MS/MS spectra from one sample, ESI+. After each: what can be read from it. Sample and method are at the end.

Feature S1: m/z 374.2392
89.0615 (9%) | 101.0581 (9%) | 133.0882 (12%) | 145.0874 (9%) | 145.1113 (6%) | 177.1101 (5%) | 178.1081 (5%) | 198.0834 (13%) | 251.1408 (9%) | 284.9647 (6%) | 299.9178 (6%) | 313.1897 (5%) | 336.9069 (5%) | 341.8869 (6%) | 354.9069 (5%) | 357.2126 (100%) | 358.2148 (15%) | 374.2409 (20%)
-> Ion formula probably C15H36NO9+. This ion alone may not settle the call. (p = 0.66). Retention time: 2.2 min.
Peak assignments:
89.0615 C4H9O2+
101.0581 C5H9O2+
145.0874 C7H13O3+
178.1081 C7H16NO4+
313.1897 C13H29O8+ (loss of C2H7NO)
357.2126 C15H33O9+ (loss of NH3)
374.2409 precursor

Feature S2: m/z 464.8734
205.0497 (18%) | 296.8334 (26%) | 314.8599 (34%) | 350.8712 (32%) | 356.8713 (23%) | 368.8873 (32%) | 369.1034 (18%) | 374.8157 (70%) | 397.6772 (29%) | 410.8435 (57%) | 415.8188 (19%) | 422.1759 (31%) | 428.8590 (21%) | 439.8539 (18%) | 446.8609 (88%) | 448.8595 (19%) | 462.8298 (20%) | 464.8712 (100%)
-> Losses from the precursor: H2O to 446.8609, 3 H2O to 410.8435. No confident formula. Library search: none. Retention time: 2.2 min.

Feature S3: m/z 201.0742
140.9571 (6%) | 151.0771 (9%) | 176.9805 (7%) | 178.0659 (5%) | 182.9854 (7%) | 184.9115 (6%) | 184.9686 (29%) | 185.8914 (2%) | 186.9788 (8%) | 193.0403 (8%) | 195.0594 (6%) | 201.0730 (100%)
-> Reads as inorganic or metal-containing ion. This scan alone may not settle the call. (p = 0.78). Retention time: 2.2 min.

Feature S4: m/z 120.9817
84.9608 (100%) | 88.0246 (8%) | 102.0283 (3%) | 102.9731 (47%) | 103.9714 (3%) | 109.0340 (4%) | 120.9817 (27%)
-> Reads as inorganic or metal-containing ion. This scan alone may not settle the call. (p = 0.76). Retention time: 2.3 min.

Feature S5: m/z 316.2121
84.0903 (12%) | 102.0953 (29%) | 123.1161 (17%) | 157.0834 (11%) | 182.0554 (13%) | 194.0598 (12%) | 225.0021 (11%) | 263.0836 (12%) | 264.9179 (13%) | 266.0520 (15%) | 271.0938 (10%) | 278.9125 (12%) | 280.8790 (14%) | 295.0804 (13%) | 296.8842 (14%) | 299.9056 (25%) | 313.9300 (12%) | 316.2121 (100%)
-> Composition C16H30NO5+; not identified further. This scan alone may not settle the call. Much of the strong signal is not assigned to this ion. Retention time: 2.3 min.

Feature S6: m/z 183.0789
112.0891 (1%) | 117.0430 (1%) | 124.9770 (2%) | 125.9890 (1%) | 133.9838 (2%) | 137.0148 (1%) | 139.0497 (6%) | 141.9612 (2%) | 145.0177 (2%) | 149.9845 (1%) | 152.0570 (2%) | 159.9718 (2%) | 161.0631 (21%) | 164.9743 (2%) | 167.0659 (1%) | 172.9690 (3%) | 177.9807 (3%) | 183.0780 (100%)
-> Reads as inorganic or metal-containing ion. This scan alone may not settle the call. (p = 0.76). Retention time: 2.3 min.

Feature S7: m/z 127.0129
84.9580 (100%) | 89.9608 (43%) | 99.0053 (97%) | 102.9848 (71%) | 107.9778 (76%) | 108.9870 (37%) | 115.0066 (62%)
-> Reads as inorganic or metal-containing ion. This scan alone may not settle the call. (p = 0.62). Retention time: 2.3 min.

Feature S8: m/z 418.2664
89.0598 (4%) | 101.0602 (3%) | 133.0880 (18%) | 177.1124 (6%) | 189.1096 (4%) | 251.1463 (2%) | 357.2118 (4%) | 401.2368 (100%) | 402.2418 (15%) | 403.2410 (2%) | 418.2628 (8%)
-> C17H40NO10+; most likely C17H36O10 as [M+NH4]+. No structure assigned. Class: Glycerolipids. (p = 0.86). Retention time: 2.4 min.
Peak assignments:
89.0598 C4H9O2+
177.1124 C8H17O4+
401.2368 C17H37O10+ (loss of NH3)
418.2628 precursor
Structure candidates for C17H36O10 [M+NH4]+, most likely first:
OCCOCCOCCOCCOCC(O)COCCOCCOCCO (in silico): 6%
OCCOCCOCCOCCOCCOCC(O)COCCOCCO (in silico): 5%
none of these: 89%

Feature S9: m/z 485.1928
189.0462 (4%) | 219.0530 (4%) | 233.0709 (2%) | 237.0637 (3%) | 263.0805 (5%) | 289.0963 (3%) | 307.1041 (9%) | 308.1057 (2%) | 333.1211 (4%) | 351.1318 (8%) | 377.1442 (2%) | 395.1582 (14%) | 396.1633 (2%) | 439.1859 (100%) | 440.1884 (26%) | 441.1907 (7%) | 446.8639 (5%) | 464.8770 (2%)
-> Losses from the precursor: CH2O2 to 439.1859. Tentative formulas, best first: C25H29N2O8+ (score 0.47, explains 90%). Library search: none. Retention time: 2.4 min.

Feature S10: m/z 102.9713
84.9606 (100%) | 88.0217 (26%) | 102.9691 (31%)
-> Reads as inorganic or metal-containing ion. This scan alone may not settle the call. (p = 0.78). Retention time: 2.4 min.

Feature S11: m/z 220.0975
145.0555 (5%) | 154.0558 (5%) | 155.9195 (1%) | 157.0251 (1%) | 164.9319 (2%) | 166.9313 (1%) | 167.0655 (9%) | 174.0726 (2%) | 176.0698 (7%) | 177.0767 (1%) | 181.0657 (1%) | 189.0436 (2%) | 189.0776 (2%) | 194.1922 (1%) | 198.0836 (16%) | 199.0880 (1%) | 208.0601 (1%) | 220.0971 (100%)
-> Ion formula probably C12H14NO3+. This scan alone may not settle the call. Retention time: 2.4 min.

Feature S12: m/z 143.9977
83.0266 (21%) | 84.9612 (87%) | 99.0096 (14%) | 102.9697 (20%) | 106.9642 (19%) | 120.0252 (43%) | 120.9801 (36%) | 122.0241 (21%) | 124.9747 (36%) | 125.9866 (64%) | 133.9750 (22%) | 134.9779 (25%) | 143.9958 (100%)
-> Reads as inorganic or metal-containing ion. (p = 0.80). Retention time: 2.4 min.

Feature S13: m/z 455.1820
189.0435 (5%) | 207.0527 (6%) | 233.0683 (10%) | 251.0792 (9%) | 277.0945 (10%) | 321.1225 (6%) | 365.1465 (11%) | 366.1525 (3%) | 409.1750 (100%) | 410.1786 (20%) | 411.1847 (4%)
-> Reads as metal adduct ion. (p = 0.56). Retention time: 2.5 min.

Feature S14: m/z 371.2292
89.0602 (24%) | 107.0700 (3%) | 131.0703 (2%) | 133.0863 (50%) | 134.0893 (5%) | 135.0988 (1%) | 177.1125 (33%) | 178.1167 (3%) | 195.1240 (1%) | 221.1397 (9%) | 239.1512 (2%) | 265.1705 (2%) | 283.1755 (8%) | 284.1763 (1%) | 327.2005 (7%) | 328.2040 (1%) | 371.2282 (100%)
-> Likely Octaethylene glycol, OCCOCCOCCOCCOCCOCCOCCOCCO (C16H34O9, [M+H]+). (p = 0.86). Retention time: 2.5 min.
Peak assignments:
89.0602 C4H9O2+ from *CCOCCO
107.0700 C4H11O3+ from *OCCOCCO
133.0863 C6H13O3+ from *CCOCCOCCO
177.1125 C8H17O4+ from *CCOCCOCCOCCO
221.1397 C10H21O5+ from *CCOCCOCCOCCOCCO
283.1755 C12H27O7+ from *OCCOCCOCCOCCOCCOCCO
327.2005 C14H31O8+ (loss of C2H4O)
371.2282 precursor
Structure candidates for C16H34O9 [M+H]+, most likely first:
Octaethylene glycol, OCCOCCOCCOCCOCCOCCOCCOCCO: 86%
none of these: 14%

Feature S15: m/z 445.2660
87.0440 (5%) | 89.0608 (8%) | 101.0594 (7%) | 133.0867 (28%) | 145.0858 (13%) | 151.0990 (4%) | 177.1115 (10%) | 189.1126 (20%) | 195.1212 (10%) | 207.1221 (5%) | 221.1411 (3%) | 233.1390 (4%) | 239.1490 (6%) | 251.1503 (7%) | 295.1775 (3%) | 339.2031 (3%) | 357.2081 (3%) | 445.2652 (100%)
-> Tentatively OCCOCCOCCOCCOCCOCCOCCOCCOCCOCO or a related isomer (C19H40O11, [M+H]+). (p = 0.50). Retention time: 2.5 min.
Peak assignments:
87.0440 C4H7O2+
89.0608 C4H9O2+
101.0594 C5H9O2+
133.0867 C6H13O3+
145.0858 C7H13O3+
177.1115 C8H17O4+
189.1126 C9H17O4+
195.1212 C8H19O5+
207.1221 C9H19O5+
221.1411 C10H21O5+
233.1390 C11H21O5+
239.1490 C10H23O6+
251.1503 C11H23O6+
295.1775 C13H27O7+
339.2031 C15H31O8+
357.2081 C15H33O9+ (loss of C4H8O2)
445.2652 precursor

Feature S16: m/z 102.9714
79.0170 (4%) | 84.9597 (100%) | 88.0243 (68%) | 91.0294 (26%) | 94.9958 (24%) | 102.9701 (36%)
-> Reads as inorganic or metal-containing ion. This scan alone may not settle the call. (p = 0.72). Retention time: 2.5 min.

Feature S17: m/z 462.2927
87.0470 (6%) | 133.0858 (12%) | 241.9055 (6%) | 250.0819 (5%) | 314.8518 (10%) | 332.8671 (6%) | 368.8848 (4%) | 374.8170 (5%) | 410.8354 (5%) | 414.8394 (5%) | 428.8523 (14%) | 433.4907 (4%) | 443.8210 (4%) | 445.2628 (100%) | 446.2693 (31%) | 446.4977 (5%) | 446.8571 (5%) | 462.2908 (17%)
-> C19H44NO11+; most likely C19H40O11 as [M+NH4]+. No structure assigned. Class: Glycerolipids. This scan alone may not settle the call. (p = 0.88). Retention time: 2.5 min.
Peak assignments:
133.0858 C6H13O3+
445.2628 C19H41O11+ (loss of NH3)
462.2908 precursor

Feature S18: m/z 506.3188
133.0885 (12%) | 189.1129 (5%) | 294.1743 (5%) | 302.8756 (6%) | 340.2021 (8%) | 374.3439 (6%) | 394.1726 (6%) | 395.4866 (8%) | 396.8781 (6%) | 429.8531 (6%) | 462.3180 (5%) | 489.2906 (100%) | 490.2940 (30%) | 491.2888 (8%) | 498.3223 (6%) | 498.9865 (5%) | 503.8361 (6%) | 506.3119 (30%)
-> C21H48NO12+; most likely C21H44O12 as [M+NH4]+. No structure assigned. Class: Glycerolipids. This scan alone may not settle the call. (p = 0.87). Retention time: 2.6 min.
Peak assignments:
189.1129 C9H17O4+
489.2906 C21H45O12+ (loss of NH3)
506.3119 precursor
Structure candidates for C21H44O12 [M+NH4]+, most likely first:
OCCOCCOCCOCCOCCOCC(O)COCCOCCOCCOCCO (in silico): 6%
OCCOCCOCCOCCOCCOCCOCC(O)COCCOCCOCCO (in silico): 4%
none of these: 90%

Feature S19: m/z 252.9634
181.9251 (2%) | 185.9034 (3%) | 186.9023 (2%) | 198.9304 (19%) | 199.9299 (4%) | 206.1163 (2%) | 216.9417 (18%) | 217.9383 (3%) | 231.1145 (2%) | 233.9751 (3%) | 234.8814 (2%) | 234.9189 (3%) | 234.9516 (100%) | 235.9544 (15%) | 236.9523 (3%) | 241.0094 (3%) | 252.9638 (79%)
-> Reads as inorganic or metal-containing ion. (p = 0.80). Retention time: 2.7 min.

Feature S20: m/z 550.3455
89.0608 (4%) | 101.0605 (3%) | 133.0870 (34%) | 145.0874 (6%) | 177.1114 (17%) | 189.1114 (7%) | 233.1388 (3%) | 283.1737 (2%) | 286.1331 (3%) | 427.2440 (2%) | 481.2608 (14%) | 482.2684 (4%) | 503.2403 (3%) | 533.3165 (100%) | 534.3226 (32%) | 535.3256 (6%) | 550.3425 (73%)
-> C23H52NO13+; most likely C23H48O13 as [M+NH4]+. No structure assigned. Class: Glycerolipids. (p = 0.87). Retention time: 2.7 min.
Peak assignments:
89.0608 C4H9O2+
133.0870 C6H13O3+
145.0874 C7H13O3+
177.1114 C8H17O4+
189.1114 C9H17O4+
533.3165 C23H49O13+ (loss of NH3)
550.3425 precursor
Structure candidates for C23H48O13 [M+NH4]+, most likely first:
OCCOCCOCCOCCOCCOCC(O)COCCOCCOCCOCCOCCO (in silico): 9%
OCCOCCOCCOCCOCCOCCOCC(O)COCCOCCOCCOCCO (in silico): 4%
none of these: 87%

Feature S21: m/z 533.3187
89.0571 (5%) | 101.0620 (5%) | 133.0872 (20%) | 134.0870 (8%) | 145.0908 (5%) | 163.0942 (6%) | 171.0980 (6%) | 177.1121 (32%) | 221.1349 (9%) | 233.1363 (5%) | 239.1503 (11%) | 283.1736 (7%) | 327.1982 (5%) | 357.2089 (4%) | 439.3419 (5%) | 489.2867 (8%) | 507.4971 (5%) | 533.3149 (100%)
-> C23H49O13+; most likely C23H48O13 as [M+H]+. No structure assigned. This scan alone may not settle the call. (p = 0.75). Retention time: 2.7 min.
Peak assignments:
133.0872 C6H13O3+
177.1121 C8H17O4+
221.1349 C17H17+
233.1363 C11H21O5+
239.1503 C10H23O6+
283.1736 C12H27O7+
327.1982 C14H31O8+
357.2089 C15H33O9+
489.2867 C21H45O12+ (loss of C2H4O)
533.3149 precursor

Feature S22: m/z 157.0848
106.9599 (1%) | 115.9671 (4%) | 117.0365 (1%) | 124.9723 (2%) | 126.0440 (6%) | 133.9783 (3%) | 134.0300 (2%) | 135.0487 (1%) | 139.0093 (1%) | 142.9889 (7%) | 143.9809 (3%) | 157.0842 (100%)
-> Ion formula probably C6H14NaO3+. This scan alone may not settle the call. Retention time: 2.7 min.

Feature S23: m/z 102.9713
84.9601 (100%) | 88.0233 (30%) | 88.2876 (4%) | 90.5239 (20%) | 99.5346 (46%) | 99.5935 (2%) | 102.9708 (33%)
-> Reads as inorganic or metal-containing ion. This scan alone may not settle the call. (p = 0.78). Retention time: 2.8 min.

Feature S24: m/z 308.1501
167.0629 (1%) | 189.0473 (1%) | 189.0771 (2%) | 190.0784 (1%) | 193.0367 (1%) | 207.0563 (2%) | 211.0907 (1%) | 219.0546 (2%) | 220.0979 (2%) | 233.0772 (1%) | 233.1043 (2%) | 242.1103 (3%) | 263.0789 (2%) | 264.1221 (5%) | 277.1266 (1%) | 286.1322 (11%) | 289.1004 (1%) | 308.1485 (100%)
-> Ion formula probably C16H22NO5+. This ion alone may not settle the call. Retention time: 2.8 min.

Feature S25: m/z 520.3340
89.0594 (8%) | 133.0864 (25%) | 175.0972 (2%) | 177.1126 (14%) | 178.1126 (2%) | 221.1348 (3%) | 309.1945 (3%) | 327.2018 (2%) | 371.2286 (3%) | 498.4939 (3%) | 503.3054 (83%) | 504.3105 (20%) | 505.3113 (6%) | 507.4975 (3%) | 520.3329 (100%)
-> Likely undecaethylene glycol, OCCOCCOCCOCCOCCOCCOCCOCCOCCOCCOCCO (C22H46O12, [M+NH4]+). Class: Organooxygen compounds. (p = 0.85). Retention time: 2.8 min.
Peak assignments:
89.0594 C4H9O2+ from *CCOCCO
133.0864 C6H13O3+ from *CCOCCOCCO
177.1126 C8H17O4+ from *CCOCCOCCOCCO
371.2286 C16H35O9+ from *OCCOCCOCCOCCOCCOCCOCCOCCO
503.3054 C22H47O12+ (loss of NH3)
520.3329 precursor
Structure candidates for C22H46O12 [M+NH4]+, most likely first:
undecaethylene glycol, OCCOCCOCCOCCOCCOCCOCCOCCOCCOCCOCCO: 85%
none of these: 15%

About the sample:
Sample origin: Homo sapiens
Acquired on: maXis
This injection: method: C18 reverse phase, ESI positive, maXis; clinical group: healthy; extract: ethanol-water 1:1; material: facial skin swab
Dataset: Shiseido skin samples
